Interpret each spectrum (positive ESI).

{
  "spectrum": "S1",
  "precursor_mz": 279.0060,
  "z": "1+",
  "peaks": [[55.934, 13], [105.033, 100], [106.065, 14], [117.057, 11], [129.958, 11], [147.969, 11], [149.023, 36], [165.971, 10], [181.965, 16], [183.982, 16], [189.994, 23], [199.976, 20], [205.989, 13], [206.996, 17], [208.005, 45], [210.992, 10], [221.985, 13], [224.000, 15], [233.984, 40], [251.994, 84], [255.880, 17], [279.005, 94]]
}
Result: Precursor loses HCN to 251.994, CH3NO to 233.984. Retention 4.4 min.

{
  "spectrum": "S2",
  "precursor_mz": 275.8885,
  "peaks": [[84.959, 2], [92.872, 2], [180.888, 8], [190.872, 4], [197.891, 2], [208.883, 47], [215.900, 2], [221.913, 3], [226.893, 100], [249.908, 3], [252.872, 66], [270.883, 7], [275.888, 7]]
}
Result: Reads as inorganic or metal-containing ion. Retention 4.5 min.

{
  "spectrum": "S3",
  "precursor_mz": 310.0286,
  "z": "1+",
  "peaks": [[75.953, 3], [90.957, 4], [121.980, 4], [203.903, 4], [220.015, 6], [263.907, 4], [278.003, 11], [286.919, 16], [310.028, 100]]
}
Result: Reads as inorganic or metal-containing ion. Retention 4.7 min.

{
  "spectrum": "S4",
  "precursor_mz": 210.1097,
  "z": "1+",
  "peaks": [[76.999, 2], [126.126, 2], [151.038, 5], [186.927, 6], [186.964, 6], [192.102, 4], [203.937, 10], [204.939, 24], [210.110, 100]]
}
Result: Ion formula C9H17NNaO3+; adduct and structure open. This ion alone may not settle the call. Retention 4.8 min.

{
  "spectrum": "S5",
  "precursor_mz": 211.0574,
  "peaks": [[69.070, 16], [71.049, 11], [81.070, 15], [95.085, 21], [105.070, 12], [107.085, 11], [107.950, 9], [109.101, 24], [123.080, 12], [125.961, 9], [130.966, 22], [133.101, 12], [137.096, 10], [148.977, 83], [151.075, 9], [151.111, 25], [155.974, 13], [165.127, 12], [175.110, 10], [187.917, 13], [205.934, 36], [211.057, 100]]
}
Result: Unknown. Retention 4.8 min.

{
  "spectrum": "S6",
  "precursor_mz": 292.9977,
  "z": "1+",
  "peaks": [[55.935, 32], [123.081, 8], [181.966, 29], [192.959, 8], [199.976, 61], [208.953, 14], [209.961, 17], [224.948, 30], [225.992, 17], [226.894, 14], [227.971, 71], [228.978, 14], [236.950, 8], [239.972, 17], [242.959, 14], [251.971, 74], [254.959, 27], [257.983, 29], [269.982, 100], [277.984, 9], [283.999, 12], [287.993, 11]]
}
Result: Reads as inorganic or metal-containing ion. Retention 5.3 min.

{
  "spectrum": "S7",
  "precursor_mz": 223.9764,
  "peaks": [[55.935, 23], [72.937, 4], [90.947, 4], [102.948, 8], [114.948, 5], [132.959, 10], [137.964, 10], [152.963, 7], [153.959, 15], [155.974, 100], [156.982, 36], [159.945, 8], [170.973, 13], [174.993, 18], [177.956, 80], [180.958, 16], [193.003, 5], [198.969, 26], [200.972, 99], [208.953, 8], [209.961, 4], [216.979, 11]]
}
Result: Reads as inorganic or metal-containing ion. Retention 5.3 min.

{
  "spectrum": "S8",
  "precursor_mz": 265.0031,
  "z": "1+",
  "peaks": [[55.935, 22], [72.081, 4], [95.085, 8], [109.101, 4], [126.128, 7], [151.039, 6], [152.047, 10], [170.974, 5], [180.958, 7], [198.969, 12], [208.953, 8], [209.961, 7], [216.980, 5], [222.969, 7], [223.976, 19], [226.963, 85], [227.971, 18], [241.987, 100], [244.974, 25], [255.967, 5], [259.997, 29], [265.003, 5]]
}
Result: Reads as inorganic or metal-containing ion. Retention 5.3 min.

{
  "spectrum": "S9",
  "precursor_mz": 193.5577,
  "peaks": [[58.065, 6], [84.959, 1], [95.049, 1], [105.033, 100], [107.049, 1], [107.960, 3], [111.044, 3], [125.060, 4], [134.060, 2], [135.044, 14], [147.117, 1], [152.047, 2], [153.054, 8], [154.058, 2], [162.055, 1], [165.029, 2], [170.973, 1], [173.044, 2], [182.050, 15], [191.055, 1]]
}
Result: Unassigned. Retention 5.3 min.

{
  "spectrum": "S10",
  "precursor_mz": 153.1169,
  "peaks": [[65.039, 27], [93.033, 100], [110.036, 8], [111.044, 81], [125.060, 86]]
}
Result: Unknown. Retention 5.3 min.

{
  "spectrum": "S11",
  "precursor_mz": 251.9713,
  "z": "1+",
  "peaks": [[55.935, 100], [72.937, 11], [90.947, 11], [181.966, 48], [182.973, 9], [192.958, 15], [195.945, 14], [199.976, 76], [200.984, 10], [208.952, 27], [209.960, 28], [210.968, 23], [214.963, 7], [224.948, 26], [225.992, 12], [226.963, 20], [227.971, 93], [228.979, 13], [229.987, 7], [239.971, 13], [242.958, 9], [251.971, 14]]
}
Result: Reads as inorganic or metal-containing ion. Retention 5.3 min.

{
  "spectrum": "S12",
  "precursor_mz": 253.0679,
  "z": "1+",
  "peaks": [[57.070, 8, "C4H9+"], [64.924, 6], [67.054, 6, "C5H7+"], [69.033, 7, "C4H5O+"], [69.070, 7, "C5H9+"], [81.070, 12, "C6H9+"], [83.085, 8, "C6H11+"], [95.085, 12, "C7H11+"], [97.101, 6, "C7H13+"], [107.085, 5, "C8H11+"], [109.101, 10], [131.974, 4], [133.101, 6], [135.116, 4], [155.974, 10], [179.031, 22, "C7H8NaO4+ (loss of C3H6O2)"], [208.984, 6], [225.073, 16, "C9H14NaO5+ (loss of CO)"], [226.893, 7], [233.882, 10], [253.067, 100, "precursor"]]
}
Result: Best ion formula, uncertain: C10H14NaO6+. Retention 5.6 min.

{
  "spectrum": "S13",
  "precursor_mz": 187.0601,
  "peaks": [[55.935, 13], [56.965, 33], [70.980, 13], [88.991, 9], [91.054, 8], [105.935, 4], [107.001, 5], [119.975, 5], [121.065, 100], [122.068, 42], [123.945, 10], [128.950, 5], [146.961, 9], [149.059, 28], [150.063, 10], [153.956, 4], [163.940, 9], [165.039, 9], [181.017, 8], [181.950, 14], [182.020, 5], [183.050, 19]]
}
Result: Best ion formula, uncertain: C8H11O5+. May be an in-source fragment. Much of the strong signal is not assigned to this ion. Retention 5.7 min.

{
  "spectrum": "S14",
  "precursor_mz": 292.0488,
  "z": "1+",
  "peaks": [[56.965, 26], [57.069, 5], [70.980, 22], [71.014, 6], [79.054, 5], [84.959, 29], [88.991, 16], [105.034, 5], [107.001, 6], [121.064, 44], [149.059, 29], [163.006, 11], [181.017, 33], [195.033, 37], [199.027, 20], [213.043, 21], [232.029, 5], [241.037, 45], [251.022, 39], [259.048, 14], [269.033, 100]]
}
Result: Reads as calcium adduct ion (CaC12H14NO5+). Retention 5.8 min.

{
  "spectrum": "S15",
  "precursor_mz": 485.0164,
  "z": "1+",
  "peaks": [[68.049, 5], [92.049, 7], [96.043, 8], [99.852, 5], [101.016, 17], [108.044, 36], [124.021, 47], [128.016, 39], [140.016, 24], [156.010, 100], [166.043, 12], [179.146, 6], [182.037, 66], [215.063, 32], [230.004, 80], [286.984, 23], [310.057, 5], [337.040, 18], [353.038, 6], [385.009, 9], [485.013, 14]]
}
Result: Unassigned. Retention 6.0 min.

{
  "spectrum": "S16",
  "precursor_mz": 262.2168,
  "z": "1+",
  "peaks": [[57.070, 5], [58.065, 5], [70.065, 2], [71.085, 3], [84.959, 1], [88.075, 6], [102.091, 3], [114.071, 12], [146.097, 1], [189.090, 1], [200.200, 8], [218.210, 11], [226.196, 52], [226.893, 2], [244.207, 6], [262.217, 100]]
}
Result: Precursor loses H2O to 244.207, 2 H2O to 226.196. Retention 6.0 min.

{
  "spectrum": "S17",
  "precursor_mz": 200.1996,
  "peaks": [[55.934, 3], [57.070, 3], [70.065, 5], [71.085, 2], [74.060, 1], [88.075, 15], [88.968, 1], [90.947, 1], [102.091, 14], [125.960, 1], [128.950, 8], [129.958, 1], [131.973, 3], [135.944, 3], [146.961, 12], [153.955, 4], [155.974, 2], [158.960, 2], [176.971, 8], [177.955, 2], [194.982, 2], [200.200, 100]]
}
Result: Likely formula C12H25NO ([M+H]+, ion C12H26NO+). Retention 6.0 min.

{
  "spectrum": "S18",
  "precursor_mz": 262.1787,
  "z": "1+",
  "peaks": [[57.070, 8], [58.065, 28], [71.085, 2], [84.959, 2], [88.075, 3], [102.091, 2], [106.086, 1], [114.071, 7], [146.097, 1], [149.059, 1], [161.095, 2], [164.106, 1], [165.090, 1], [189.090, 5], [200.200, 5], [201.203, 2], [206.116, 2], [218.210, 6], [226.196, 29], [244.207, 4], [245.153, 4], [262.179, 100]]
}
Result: Best ion formula, uncertain: C16H24NO2+. A better scan would help confirm this. Retention 6.1 min.

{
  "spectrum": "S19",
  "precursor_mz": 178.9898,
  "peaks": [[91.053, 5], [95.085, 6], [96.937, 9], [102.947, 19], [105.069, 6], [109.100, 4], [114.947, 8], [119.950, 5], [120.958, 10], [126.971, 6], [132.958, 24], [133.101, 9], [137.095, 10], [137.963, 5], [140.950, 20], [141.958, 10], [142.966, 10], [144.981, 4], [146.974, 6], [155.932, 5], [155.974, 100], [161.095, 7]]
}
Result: Reads as inorganic or metal-containing ion. Retention 6.1 min.

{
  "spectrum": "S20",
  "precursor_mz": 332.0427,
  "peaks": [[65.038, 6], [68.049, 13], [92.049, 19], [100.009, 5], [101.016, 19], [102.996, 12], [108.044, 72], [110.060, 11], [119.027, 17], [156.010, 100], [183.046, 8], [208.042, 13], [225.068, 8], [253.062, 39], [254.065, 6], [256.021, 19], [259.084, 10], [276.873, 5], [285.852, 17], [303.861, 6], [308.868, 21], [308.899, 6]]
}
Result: Precursor loses C6H8O6 to 156.010. Retention 6.1 min.

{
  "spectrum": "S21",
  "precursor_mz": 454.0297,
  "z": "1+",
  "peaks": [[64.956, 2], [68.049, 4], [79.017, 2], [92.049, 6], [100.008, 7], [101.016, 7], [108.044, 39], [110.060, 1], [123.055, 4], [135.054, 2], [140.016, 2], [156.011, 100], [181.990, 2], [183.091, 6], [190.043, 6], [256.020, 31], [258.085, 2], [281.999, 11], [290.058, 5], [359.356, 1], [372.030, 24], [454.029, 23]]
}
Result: Unknown. Retention 6.2 min.

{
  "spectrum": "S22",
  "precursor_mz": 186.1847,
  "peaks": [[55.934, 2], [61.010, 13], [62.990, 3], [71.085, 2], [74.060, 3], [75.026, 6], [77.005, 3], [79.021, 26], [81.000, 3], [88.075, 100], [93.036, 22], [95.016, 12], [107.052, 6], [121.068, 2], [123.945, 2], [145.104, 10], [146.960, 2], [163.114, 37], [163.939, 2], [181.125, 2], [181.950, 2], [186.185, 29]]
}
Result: Ion formula C11H24NO+; adduct and structure open. May be an in-source fragment. Retention 6.3 min.

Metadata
Sample metadata: run type: pooled QC; method: laboratory 16
Title: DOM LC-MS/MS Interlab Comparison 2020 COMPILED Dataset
